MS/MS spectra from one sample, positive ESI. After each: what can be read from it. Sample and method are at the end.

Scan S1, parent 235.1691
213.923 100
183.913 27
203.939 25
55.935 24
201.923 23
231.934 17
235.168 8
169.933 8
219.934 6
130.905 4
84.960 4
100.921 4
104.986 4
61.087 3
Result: Best ion formula, uncertain: C15H23O2+. Much of the strong signal is not assigned to this ion. tR 5.2 min.

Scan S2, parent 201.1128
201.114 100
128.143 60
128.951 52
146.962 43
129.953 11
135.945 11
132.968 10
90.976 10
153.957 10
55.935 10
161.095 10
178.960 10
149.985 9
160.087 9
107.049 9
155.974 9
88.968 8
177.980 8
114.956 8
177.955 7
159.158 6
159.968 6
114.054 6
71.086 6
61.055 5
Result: No confident match or formula. tR 9.5 min.

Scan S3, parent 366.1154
246.073 100 C11H13NNaO4+
80.948 76
143.031 34 C4H8NaO4+
82.945 11
191.040 10
366.115 8 C15H21NNaO8+ (precursor)
247.081 7 C10H15O7+
204.018 6
171.135 6
275.172 6
168.072 5
141.927 5
Result: Best ion formula, uncertain: C15H21NNaO8+. tR 0.4 min.

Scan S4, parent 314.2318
85.028 100 C4H5O2+
314.230 33 C17H32NO4+ (precursor)
255.159 17 C14H23O4+
153.127 7 C10H17O+
149.060 7 C9H9O2+
268.912 6
84.960 5
232.929 4
250.901 4
189.214 4
80.948 3
Result: Best ion formula, uncertain: C17H32NO4+. Class: Fatty Acyls. tR 5.0 min.

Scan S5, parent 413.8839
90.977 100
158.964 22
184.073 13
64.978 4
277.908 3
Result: Reads as inorganic or metal-containing ion. tR 12.8 min.

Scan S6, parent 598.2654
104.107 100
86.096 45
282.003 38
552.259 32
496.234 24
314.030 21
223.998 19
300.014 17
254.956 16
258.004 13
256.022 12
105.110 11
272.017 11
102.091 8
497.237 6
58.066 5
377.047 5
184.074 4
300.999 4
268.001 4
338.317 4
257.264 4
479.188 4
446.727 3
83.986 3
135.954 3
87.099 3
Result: Mass differences fit CH2O2 to 552.259. Ranked ion formulas (unconfirmed): C27H45NNaO10S+ (score 0.13, explains 89%). tR 7.2 min.

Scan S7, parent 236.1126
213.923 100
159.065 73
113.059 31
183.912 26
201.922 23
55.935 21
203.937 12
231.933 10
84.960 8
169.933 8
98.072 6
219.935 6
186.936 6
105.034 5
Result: The ion is C9H18NO6+. Much of the strong signal is not assigned to this ion. tR 3.7 min.

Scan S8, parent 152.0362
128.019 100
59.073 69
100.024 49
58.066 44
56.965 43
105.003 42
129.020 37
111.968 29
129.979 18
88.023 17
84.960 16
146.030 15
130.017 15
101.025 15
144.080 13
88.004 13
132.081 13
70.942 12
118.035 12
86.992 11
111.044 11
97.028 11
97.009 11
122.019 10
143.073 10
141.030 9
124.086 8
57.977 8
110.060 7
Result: Not annotated. tR 3.5 min.

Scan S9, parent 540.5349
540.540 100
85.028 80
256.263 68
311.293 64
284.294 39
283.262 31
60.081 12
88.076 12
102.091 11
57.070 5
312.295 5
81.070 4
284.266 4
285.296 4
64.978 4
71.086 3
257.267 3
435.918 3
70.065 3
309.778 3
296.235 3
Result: Ranked ion formulas (unconfirmed): C34H70NO3+ (score 0.88, explains 81%). The first would be C34H69NO3 as [M+H]+. Under C34H70NO3+: peaks explained: 311.293 C20H39O2+, 284.294 C18H38NO+, 283.262 C18H35O2+, 256.263 C16H34NO+, 102.091 C5H12NO+, 88.076 C4H10NO+, 85.028 C4H5O2+, 81.070 C6H9+, 71.086 C5H11+, 60.081 C3H10N+, 57.070 C4H9+. tR 9.6 min.

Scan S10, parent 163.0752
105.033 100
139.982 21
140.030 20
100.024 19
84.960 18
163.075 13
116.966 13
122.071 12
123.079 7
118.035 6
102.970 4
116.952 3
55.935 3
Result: The ion is C10H11O2+. tR 7.5 min.

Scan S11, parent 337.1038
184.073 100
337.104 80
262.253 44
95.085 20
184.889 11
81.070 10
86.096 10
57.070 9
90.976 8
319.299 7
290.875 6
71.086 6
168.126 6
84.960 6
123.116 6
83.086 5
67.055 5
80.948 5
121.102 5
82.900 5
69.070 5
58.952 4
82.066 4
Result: Unassigned. tR 9.5 min.

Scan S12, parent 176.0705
130.065 100 C9H8N+
146.961 12
128.951 11
176.070 9 C10H10NO2+ (precursor)
125.002 7
55.935 5
153.956 5
135.945 5
131.069 4
Result: Tentatively Indole-3-acetic acid, O=C(O)Cc1c[nH]c2ccccc12 or a related isomer (C10H9NO2, [M+H]+). Class: Indoles and derivatives. tR 3.9 min.
Possible structures for C10H9NO2 [M+H]+ (probability): Indole-3-acetic acid, O=C(O)Cc1c[nH]c2ccccc12, p=0.40; other, p=0.60

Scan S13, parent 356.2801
85.029 100 C4H5O2+
356.280 47 C20H38NO4+ (precursor)
90.977 25
60.081 7 C3H10N+
220.934 6
309.900 4
287.884 4
147.118 3
190.997 3
192.063 3
161.131 3
81.070 3
149.133 3
350.737 3
Result: The ion is C20H38NO4+. Class: Fatty Acyls. This scan alone may not settle the call. tR 6.0 min.

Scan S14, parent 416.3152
76.040 100 C2H6NO2+
323.275 35
416.314 34 C26H42NO3+ (precursor)
341.283 25 C24H37O+
85.065 19 C5H9O+
213.164 17 C16H21+
135.117 16 C10H15+
149.132 9 C11H17+
227.181 9
121.101 9 C9H13+
147.117 8 C11H15+
81.070 8 C6H9+
93.070 7 C7H9+
109.101 7 C8H13+
95.085 7 C7H11+
159.116 6 C12H15+
215.181 6
161.133 6 C12H17+
187.148 6 C14H19+
175.148 6 C13H19+
267.211 6 C20H27+
201.164 5 C15H21+
145.101 5 C11H13+
133.100 5 C10H13+
67.055 4
56.990 3
Result: Likely Glycolithocholic acid, CC(CCC(=O)NCC(=O)O)C1CCC2C3CCC4CC(O)CCC4(C)C3CCC12C (C26H43NO4, [M+H-H2O]+). Class: Steroids and steroid derivatives. tR 6.1 min.
Possible structures for C26H43NO4 [M+H-H2O]+ (probability): Glycolithocholic acid, CC(CCC(=O)NCC(=O)O)C1CCC2C3CCC4CC(O)CCC4(C)C3CCC12C, p=0.81; other, p=0.19

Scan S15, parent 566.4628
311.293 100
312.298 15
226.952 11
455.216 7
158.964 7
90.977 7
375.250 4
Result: Ranked ion formulas (unconfirmed): C30H64NO8+ (score 0.19, explains 39%). tR 9.7 min.

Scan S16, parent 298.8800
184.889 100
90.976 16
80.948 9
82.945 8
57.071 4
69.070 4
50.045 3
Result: Reads as inorganic or metal-containing ion. tR 9.4 min.

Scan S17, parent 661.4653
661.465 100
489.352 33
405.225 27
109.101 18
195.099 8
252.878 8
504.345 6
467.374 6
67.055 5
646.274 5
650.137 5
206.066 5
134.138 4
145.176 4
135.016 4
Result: Not annotated. tR 10.4 min.

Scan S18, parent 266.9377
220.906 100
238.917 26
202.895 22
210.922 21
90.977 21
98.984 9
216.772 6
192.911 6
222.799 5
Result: Reads as inorganic or metal-containing ion. tR 9.1 min.

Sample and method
Sample origin: Homo sapiens
Instrument: Q Exactive
Material: serum (NIST SRM 1950)
Method: Kinetex 1.3 um C18
Extract: 80% ethanol
Dose: dilution factor 5
Title: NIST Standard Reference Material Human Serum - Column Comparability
